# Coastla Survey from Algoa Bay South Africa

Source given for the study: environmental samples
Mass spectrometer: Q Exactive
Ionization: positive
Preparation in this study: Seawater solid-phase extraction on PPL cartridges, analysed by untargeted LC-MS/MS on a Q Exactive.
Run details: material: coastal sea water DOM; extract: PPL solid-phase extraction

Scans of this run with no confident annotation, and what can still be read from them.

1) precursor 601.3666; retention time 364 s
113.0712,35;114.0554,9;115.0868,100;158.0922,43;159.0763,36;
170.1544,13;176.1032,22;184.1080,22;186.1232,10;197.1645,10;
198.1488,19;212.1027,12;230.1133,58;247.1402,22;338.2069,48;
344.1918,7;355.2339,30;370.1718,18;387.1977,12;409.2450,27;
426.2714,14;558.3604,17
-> Low-mass fragments fit 170.1544 C10H20NO+, 159.0763 C6H11N2O3+, 158.0922 C6H12N3O2+, 115.0868 C5H11N2O+, 114.0554 C5H8NO2+, 113.0712 C5H9N2O+. Formula: undetermined. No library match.

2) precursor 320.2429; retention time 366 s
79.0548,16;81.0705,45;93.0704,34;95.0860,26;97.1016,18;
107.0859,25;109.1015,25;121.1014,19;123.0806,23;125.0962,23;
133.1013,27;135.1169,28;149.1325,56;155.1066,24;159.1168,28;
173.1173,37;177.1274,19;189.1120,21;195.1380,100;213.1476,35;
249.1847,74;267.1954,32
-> Composition C16H34NO5+; not identified further.
Peaks: 79.0548 C6H7+ | 81.0705 C6H9+ | 93.0704 C7H9+ | 95.0860 C7H11+ | 97.1016 C7H13+ | 107.0859 C8H11+ | 109.1015 C8H13+ | 123.0806 C8H11O+ (C8H23NO4 lost) | 125.0962 C8H13O+ (C8H21NO4 lost) | 133.1013 C10H13+ (C6H21NO5 lost) | 135.1169 C10H15+ (C6H19NO5 lost) | 149.1325 C11H17+ (C5H17NO5 lost) | 155.1066 C9H15O2+ (C7H19NO3 lost) | 159.1168 C12H15+ (C4H19NO5 lost) | 173.1173 C9H17O3+ (C7H17NO2 lost) | 189.1120 C9H17O4+ (C7H17NO lost) | 249.1847 C16H25O2+ (H9NO3 lost) | 267.1954 C16H27O3+ (2 H2O + NH3 lost)

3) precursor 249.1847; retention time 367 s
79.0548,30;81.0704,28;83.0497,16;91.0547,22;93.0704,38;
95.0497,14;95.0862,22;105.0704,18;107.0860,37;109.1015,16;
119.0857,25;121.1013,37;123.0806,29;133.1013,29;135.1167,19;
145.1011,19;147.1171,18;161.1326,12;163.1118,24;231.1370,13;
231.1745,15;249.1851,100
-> Composition C16H25O2+; not identified further. A better scan would help confirm this.
Peaks: 79.0548 C6H7+ (C10H18O2 lost) | 81.0704 C6H9+ (C10H16O2 lost) | 83.0497 C5H7O+ (C11H18O lost) | 91.0547 C7H7+ (C9H18O2 lost) | 93.0704 C7H9+ (C9H16O2 lost) | 95.0497 C6H7O+ (C10H18O lost) | 95.0862 C7H11+ (C9H14O2 lost) | 105.0704 C8H9+ (C8H16O2 lost) | 107.0860 C8H11+ (C8H14O2 lost) | 109.1015 C8H13+ (C8H12O2 lost) | 119.0857 C9H11+ (C7H14O2 lost) | 123.0806 C8H11O+ (C8H14O lost) | 133.1013 C10H13+ (C6H12O2 lost) | 135.1167 C10H15+ (C6H10O2 lost) | 145.1011 C11H13+ (C5H12O2 lost) | 147.1171 C11H15+ (C5H10O2 lost) | 161.1326 C12H17+ (C4H8O2 lost) | 163.1118 C11H15O+ (C5H10O lost) | 231.1745 C16H23O+ (H2O lost) | 249.1851 C16H25O2+ (precursor)

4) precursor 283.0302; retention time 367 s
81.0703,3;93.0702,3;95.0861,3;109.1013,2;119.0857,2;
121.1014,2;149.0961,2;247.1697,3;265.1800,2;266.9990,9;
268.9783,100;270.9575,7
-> Reads as inorganic or metal-containing ion. A better scan would help confirm this.

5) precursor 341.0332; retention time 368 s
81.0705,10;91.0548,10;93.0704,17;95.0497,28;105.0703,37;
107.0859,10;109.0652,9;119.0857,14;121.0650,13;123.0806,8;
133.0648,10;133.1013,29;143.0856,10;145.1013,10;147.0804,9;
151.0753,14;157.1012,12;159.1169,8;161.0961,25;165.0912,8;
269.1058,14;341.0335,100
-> Low-mass fragments fit 157.1012 C12H13+, 143.0856 C11H11+, 133.1013 C10H13+, 123.0806 C8H11O+, 121.0650 C8H9O+, 119.0857 C9H11+, 109.0652 C7H9O+, 107.0859 C8H11+, 105.0703 C8H9+, 95.0497 C6H7O+, 93.0704 C7H9+, 91.0548 C7H7+, 81.0705 C6H9+. Often a marker: 91.0548 (benzyl or tropylium); isomers are possible. Formula candidates: C14H13O8S+ (95% of fragment height). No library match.

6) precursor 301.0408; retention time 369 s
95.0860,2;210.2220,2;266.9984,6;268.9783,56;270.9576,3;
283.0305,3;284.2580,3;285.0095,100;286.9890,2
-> Reads as siloxane background ion.

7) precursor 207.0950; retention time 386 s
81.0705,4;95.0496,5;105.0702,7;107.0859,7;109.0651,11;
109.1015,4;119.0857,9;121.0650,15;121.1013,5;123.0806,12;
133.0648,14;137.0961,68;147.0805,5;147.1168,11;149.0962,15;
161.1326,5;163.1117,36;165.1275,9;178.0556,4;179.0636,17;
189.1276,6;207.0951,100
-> Best ion formula, uncertain: C11H15N2S+. Some main peaks are unassigned, so the spectrum may be mixed.

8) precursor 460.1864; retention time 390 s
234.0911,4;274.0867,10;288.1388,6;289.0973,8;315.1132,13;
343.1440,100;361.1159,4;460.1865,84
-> Best ion formula, uncertain: C26H26N3O5+.
Candidates for C26H25N3O5 [M+H]+, with the chance of each: COC(=O)CNC(=O)CNC(=O)c1c2c(nc3ccccc13)C(=Cc1ccc(O)cc1)CCC2 (0.09) | COc1cc(C(Nc2ccc(C#N)cc2)C(=O)NC(C)C(=O)O)ccc1OCc1ccccc1 (0.05) | CCNC(=O)c1cc2c(-c3ccc(C(=O)O)cc3Oc3c(C)cccc3C)cn(C)c(=O)c2[nH]1 (0.04) | not listed (0.82)
Peaks: 274.0867 C18H12NO2+ (C8H14N2O3 lost) | 288.1388 C20H18NO+ (C6H8N2O4 lost) | 289.0973 C18H13N2O2+ (C8H13NO3 lost) | 315.1132 C20H15N2O2+ (C6H11NO3 lost) | 343.1440 C22H19N2O2+ (C4H7NO3 lost) | 460.1865 C26H26N3O5+ (precursor)

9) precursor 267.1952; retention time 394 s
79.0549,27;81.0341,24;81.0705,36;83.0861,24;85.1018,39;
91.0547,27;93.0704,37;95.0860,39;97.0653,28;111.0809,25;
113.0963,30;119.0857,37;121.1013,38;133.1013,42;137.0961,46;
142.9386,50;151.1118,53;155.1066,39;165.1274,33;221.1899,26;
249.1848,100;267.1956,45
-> Likely formula C16H26O3 ([M+H]+, ion C16H27O3+).
Candidates for C16H26O3 [M+H]+, with the chance of each: 9-(5-propylfuran-2-yl)nonanoic acid, CCCc1ccc(CCCCCCCCC(=O)O)o1 (0.12) | 5-Butyl-2-furanoctanoic acid, CCCCc1ccc(CCCCCCCC(=O)O)o1 (0.12) | not listed (0.76)
Peaks: 79.0549 C6H7+ (C10H20O3 lost) | 81.0341 C5H5O+ (C11H22O2 lost) | 81.0705 C6H9+ (C10H18O3 lost) | 83.0861 C6H11+ (C10H16O3 lost) | 85.1018 C6H13+ (C10H14O3 lost) | 91.0547 C7H7+ (C9H20O3 lost) | 93.0704 C7H9+ (C9H18O3 lost) | 95.0860 C7H11+ (C9H16O3 lost) | 97.0653 C6H9O+ (C10H18O2 lost) | 111.0809 C7H11O+ (C9H16O2 lost) | 113.0963 C7H13O+ (C9H14O2 lost) | 119.0857 C9H11+ (C7H16O3 lost) | 133.1013 C10H13+ (C6H14O3 lost) | 137.0961 C9H13O+ (C7H14O2 lost) | 151.1118 C10H15O+ (C6H12O2 lost) | 155.1066 C9H15O2+ (C7H12O lost) | 165.1274 C11H17O+ (C5H10O2 lost) | 221.1899 C15H25O+ (CH2O2 lost) | 249.1848 C16H25O2+ (H2O lost) | 267.1956 C16H27O3+ (precursor)

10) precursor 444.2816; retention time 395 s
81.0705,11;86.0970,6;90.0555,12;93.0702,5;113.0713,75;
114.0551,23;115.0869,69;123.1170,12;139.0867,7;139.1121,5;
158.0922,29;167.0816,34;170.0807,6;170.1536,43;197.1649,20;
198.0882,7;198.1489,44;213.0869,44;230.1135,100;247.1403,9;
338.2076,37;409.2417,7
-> Low-mass fragments fit 167.0816 C8H11N2O2+, 158.0922 C6H12N3O2+, 139.0867 C7H11N2O+, 123.1170 C9H15+, 115.0869 C5H11N2O+, 114.0551 C5H8NO2+, 113.0713 C5H9N2O+, 90.0555 C3H8NO2+, 86.0970 C5H12N+, 81.0705 C6H9+. Formula candidates: C20H38N5O6+ (92% of fragment height). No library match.

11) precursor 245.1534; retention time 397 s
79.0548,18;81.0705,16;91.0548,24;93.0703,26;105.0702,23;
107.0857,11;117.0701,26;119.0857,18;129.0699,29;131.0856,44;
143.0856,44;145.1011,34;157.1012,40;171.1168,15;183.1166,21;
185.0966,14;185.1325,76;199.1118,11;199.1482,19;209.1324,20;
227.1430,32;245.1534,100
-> Mass differences fit H2O to 227.1430, 2 H2O to 209.1324, CH2O2 to 199.1482, C2H4O2 to 185.1325. Low-mass fragments fit 171.1168 C13H15+, 157.1012 C12H13+, 145.1011 C11H13+, 143.0856 C11H11+, 131.0856 C10H11+, 129.0699 C10H9+, 119.0857 C9H11+, 117.0701 C9H9+, 107.0857 C8H11+, 105.0702 C8H9+, 93.0703 C7H9+, 91.0548 C7H7+, 81.0705 C6H9+, 79.0548 C6H7+. Often a marker: 91.0548 (benzyl or tropylium); isomers are possible. Formula: undetermined. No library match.

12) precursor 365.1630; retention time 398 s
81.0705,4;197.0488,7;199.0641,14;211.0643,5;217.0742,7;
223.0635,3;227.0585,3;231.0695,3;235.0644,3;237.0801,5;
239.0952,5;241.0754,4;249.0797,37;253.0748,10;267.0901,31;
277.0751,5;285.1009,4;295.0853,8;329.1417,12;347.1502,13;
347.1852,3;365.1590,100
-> Mass differences fit 2 H2O to 329.1417. Low-mass fragments fit 81.0705 C6H9+. Formula candidates: C16H29O7S+ (81% of fragment height). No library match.

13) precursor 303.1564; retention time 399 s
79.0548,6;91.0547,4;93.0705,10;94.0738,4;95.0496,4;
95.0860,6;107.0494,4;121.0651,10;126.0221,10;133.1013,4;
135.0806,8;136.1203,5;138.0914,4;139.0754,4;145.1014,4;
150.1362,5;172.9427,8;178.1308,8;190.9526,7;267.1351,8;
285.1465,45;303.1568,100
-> Best ion formula, uncertain: C16H24NaO4+.
Candidates for C16H24O4 [M+Na]+, with the chance of each: CC1CCCC=CC2CC(O)CC2(O)CC=CC(=O)O1 (0.11) | not listed (0.89)
Peaks: 79.0548 C6H7+ | 91.0547 C7H7+ | 93.0705 C7H9+ | 95.0496 C6H7O+ | 95.0860 C7H11+ | 107.0494 C7H7O+ (C9H17NaO3 lost) | 121.0651 C8H9O+ (C8H15NaO3 lost) | 133.1013 C10H13+ (C6H11NaO4 lost) | 135.0806 C9H11O+ (C7H13NaO3 lost) | 139.0754 C8H11O2+ (C8H13NaO2 lost) | 145.1014 C11H13+ (C5H11NaO4 lost) | 285.1465 C16H22NaO3+ (H2O lost) | 303.1568 C16H24NaO4+ (precursor)

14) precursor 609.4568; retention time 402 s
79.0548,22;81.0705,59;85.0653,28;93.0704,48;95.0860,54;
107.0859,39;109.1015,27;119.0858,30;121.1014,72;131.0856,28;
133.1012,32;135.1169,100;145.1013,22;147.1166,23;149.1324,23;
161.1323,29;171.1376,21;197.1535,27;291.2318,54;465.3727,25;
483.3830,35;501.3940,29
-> Low-mass fragments fit 161.1323 C12H17+, 149.1324 C11H17+, 147.1166 C11H15+, 145.1013 C11H13+, 135.1169 C10H15+, 133.1012 C10H13+, 131.0856 C10H11+, 119.0858 C9H11+, 109.1015 C8H13+, 107.0859 C8H11+, 95.0860 C7H11+, 93.0704 C7H9+, 85.0653 C5H9O+, 79.0548 C6H7+. Formula: undetermined. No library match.

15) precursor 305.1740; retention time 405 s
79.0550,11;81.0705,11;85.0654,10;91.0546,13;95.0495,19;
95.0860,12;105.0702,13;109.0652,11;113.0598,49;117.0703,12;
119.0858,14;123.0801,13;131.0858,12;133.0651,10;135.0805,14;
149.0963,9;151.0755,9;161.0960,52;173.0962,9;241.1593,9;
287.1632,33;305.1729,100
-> Mass differences fit H2O to 287.1632, CH2O2 + H2O to 241.1593. Low-mass fragments fit 161.0960 C11H13O+, 151.0755 C9H11O2+, 149.0963 C10H13O+, 135.0805 C9H11O+, 131.0858 C10H11+, 123.0801 C8H11O+, 119.0858 C9H11+, 117.0703 C9H9+, 113.0598 C6H9O2+, 109.0652 C7H9O+, 105.0702 C8H9+, 95.0860 C7H11+, 95.0495 C6H7O+, 91.0546 C7H7+, 85.0654 C5H9O+. Often a marker: 91.0546 (benzyl or tropylium); isomers are possible. Formula: undetermined. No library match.

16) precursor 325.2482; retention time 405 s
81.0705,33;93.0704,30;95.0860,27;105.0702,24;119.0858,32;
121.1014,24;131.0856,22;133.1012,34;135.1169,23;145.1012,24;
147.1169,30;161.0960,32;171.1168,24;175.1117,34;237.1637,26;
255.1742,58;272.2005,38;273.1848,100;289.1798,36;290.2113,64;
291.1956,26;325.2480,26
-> Best ion formula, uncertain: C18H33N2O3+. This spectrum alone may not be enough to confirm it.
Peaks: 81.0705 C6H9+ | 93.0704 C7H9+ | 95.0860 C7H11+ | 105.0702 C8H9+ | 119.0858 C9H11+ | 131.0856 C10H11+ (C8H22N2O3 lost) | 133.1012 C10H13+ (C8H20N2O3 lost) | 135.1169 C10H15+ (C8H18N2O3 lost) | 145.1012 C11H13+ (C7H20N2O3 lost) | 147.1169 C11H15+ (C7H18N2O3 lost) | 161.0960 C11H13O+ (C7H20N2O2 lost) | 171.1168 C13H15+ (C5H18N2O3 lost) | 175.1117 C12H15O+ (C6H18N2O2 lost) | 272.2005 C18H26NO+ (2 H2O + NH3 lost) | 290.2113 C18H28NO2+ (H2O + NH3 lost) | 325.2480 C18H33N2O3+ (precursor)

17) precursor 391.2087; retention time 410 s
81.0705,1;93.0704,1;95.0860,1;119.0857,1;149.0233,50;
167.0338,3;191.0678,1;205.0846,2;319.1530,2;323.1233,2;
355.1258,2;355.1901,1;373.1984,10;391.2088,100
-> Best ion formula, uncertain: C20H32NaO6+.
Peaks: 149.0233 C8H5O3+ | 167.0338 C8H7O4+ | 319.1530 C16H24NaO5+ (C4H8O lost) | 373.1984 C20H30NaO5+ (H2O lost) | 391.2088 C20H32NaO6+ (precursor)

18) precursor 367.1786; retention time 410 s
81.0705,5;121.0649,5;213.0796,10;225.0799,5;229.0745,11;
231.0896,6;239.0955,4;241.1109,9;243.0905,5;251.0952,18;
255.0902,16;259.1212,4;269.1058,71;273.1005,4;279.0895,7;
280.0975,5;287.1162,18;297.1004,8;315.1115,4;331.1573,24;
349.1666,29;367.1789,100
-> Mass differences fit 2 H2O to 331.1573. Low-mass fragments fit 121.0649 C8H9O+, 81.0705 C6H9+. Formula: undetermined. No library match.

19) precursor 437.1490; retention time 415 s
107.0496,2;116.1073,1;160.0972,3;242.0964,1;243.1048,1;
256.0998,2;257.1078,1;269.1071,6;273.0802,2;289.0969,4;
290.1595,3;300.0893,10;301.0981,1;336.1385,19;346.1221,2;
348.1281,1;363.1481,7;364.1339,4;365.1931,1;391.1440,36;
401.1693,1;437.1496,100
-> Likely formula C27H20N2O4 ([M+H]+, ion C27H21N2O4+).
Peaks: 107.0496 C7H7O+ | 269.1071 C19H13N2+ (C8H8O4 lost) | 289.0969 C18H13N2O2+ (C9H8O2 lost) | 300.0893 C19H12N2O2+• | 336.1385 C24H18NO+ (C3H3NO3 lost) | 346.1221 C25H16NO+ (C2H5NO3 lost) | 364.1339 C25H18NO2+ (C2H3NO2 lost) | 391.1440 C26H19N2O2+ (CH2O2 lost) | 437.1496 C27H21N2O4+ (precursor)

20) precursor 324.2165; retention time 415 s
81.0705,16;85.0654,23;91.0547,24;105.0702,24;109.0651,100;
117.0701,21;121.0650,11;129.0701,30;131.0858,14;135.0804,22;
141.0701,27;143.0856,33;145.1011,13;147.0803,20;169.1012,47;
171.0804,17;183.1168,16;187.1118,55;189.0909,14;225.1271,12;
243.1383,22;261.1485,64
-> Best ion formula, uncertain: C18H30NO4+.
Peaks: 81.0705 C6H9+ | 85.0654 C5H9O+ | 91.0547 C7H7+ | 105.0702 C8H9+ | 109.0651 C7H9O+ | 117.0701 C9H9+ | 121.0650 C8H9O+ | 129.0701 C10H9+ (C8H21NO4 lost) | 131.0858 C10H11+ (C8H19NO4 lost) | 135.0804 C9H11O+ (C9H19NO3 lost) | 141.0701 C11H9+ (C7H21NO4 lost) | 143.0856 C11H11+ (C7H19NO4 lost) | 145.1011 C11H13+ (C7H17NO4 lost) | 147.0803 C10H11O+ (C8H19NO3 lost) | 169.1012 C13H13+ (C5H17NO4 lost) | 171.0804 C12H11O+ (C6H19NO3 lost) | 225.1271 C16H17O+ (C2H13NO3 lost) | 243.1383 C16H19O2+ (C2H11NO2 lost) | 261.1485 C16H21O3+ (C2H9NO lost)

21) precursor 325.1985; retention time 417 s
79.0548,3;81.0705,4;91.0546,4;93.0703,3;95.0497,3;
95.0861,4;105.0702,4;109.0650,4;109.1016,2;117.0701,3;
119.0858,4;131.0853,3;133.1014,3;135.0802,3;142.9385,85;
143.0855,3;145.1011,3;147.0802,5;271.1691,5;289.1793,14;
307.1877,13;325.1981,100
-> Mass differences fit H2O to 307.1877. Low-mass fragments fit 91.0546 C7H7+. Formula: undetermined. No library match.

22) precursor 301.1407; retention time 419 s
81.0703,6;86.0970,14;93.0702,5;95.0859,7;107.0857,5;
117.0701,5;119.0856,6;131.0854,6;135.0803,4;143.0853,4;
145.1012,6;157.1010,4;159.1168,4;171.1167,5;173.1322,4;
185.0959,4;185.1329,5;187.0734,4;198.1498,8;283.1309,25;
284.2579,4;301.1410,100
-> Mass differences fit H2O to 283.1309. Low-mass fragments fit 173.1322 C13H17+, 171.1167 C13H15+, 159.1168 C12H15+, 157.1010 C12H13+, 145.1012 C11H13+, 143.0853 C11H11+, 135.0803 C9H11O+, 131.0854 C10H11+, 119.0856 C9H11+, 117.0701 C9H9+, 107.0857 C8H11+, 95.0859 C7H11+, 93.0702 C7H9+, 86.0970 C5H12N+, 81.0703 C6H9+. Often a marker: 86.0970 (leucine or isoleucine immonium); isomers are possible. Formula: undetermined. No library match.
